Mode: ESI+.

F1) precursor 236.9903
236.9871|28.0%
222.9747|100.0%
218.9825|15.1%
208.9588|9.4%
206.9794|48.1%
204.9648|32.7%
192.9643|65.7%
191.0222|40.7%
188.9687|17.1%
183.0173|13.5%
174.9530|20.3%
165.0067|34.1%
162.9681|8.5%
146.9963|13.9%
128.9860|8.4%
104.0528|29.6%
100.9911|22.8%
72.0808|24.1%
Likely inorganic or metal-containing ion. This scan alone may not settle the call. It comes off at 1.0 min.

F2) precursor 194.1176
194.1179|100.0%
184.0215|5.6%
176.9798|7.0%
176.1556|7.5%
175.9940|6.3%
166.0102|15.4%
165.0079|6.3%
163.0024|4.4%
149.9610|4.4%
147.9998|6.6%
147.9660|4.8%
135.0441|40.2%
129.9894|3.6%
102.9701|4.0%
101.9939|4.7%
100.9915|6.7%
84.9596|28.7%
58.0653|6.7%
Ion C11H16NO2+, likely [M+H]+ of C11H15NO2; structure open. It comes off at 1.0 min.

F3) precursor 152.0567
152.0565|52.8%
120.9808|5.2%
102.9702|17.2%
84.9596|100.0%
Tentative composition C5H6N5O+. The call may need more than this one scan. Some main peaks are unassigned, so the spectrum may be mixed. It comes off at 1.0 min.

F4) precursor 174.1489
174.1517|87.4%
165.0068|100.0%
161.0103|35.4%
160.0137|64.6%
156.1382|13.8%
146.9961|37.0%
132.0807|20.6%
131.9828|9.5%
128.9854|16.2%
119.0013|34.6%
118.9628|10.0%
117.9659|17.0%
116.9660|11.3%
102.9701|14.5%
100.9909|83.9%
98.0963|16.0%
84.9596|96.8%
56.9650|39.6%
Mass differences fit H2O to 156.1382. It comes off at 1.0 min.

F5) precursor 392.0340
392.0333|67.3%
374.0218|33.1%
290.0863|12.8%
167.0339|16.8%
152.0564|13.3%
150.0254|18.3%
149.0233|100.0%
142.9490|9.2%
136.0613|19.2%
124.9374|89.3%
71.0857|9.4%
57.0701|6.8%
No annotation. It comes off at 1.0 min.

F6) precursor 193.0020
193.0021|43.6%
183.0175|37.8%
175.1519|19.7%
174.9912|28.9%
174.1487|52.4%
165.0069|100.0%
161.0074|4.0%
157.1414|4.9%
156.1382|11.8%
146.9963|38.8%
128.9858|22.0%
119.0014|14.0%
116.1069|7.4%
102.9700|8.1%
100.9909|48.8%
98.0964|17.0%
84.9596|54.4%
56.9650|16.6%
Reads as calcium adduct ion (CaC4H9O6+). It comes off at 1.0 min.

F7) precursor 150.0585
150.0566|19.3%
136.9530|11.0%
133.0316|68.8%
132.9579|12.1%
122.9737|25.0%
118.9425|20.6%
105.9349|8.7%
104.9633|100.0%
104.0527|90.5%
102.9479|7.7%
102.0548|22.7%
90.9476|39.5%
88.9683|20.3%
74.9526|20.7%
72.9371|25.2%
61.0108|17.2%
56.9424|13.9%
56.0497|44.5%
The ion is C5H12NO2S+. Some main peaks are unassigned, so the spectrum may be mixed. It comes off at 1.0 min.

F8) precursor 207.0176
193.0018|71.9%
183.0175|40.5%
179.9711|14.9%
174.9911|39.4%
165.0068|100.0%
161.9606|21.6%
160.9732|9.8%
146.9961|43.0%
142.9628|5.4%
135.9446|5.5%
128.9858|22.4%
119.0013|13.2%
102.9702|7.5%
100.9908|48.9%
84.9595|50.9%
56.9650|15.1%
Reads as calcium adduct ion (CaC6H10NO3Na+). It comes off at 1.0 min.

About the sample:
Organism or sample type: Mus musculus
Acquired on: Q Exactive HF
This injection: material: pancreatic islets
Data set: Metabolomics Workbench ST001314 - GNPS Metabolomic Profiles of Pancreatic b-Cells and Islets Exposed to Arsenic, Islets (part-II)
